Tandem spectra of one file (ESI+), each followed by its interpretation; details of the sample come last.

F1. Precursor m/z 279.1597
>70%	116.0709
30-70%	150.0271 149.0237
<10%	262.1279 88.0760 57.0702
C16H23O4+; most likely C16H22O4 as [M+H]+. No structure assigned. Much of the strong signal is not assigned to this ion. Elutes at 5.0 min.

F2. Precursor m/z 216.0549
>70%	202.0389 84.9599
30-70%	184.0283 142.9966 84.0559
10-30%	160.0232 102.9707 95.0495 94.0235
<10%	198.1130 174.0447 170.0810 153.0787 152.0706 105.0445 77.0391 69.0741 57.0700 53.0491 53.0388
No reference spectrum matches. Formula: undetermined. Neutral losses: CH4O to 184.0283. Low-mass fragments fit 95.0495 C6H7O+, 84.0559 C3H6N3+. Elutes at 5.0 min.

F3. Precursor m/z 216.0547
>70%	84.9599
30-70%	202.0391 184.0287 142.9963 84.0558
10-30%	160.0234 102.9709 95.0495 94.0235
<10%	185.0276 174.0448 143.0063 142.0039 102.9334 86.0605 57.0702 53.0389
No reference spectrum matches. Formula: undetermined. Neutral losses: CH4O to 184.0287. Low-mass fragments fit 95.0495 C6H7O+, 86.0605 C4H8NO+, 84.0558 C3H6N3+, 57.0702 C4H9+, 53.0389 C4H5+. Elutes at 5.0 min.

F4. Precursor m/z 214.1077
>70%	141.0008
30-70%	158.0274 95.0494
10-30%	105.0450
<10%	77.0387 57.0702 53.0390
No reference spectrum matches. Formula: undetermined. Low-mass fragments fit 105.0450 C6H5N2+, 95.0494 C6H7O+, 77.0387 C6H5+, 57.0702 C4H9+, 53.0390 C4H5+. Elutes at 5.0 min.

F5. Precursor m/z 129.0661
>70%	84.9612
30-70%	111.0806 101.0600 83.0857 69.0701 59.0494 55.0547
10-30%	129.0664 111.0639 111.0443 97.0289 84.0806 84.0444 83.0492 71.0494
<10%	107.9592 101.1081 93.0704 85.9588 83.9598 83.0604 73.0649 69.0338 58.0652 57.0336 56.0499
The ion is C5H9N2O2+. Elutes at 5.0 min.

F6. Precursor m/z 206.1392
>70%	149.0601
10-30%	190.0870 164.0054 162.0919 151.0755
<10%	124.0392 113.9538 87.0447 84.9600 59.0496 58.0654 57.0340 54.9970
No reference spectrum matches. Formula: undetermined. Low-mass fragments fit 87.0447 C4H7O2+, 59.0496 C3H7O+, 58.0654 C3H8N+, 57.0340 C3H5O+. Elutes at 5.0 min.

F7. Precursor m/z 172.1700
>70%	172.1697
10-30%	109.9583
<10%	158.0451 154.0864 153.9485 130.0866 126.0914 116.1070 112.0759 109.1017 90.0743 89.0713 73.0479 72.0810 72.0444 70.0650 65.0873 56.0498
Tentative composition C10H22NO+. Elutes at 5.0 min.

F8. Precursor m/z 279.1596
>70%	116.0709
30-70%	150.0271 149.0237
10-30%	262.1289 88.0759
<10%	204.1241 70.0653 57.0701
C16H23O4+; most likely C16H22O4 as [M+H]+. No structure assigned. Much of the strong signal is not assigned to this ion. Elutes at 4.9 min.

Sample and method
MS platform: Q Exactive
Preparation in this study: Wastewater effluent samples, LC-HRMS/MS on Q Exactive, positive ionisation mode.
Method: positive mode LC-MS/MS Q Exactive
Material: wastewater effluent
Dataset: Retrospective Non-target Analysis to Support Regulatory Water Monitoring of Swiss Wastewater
Keywords: wastewater, wastewater effluent
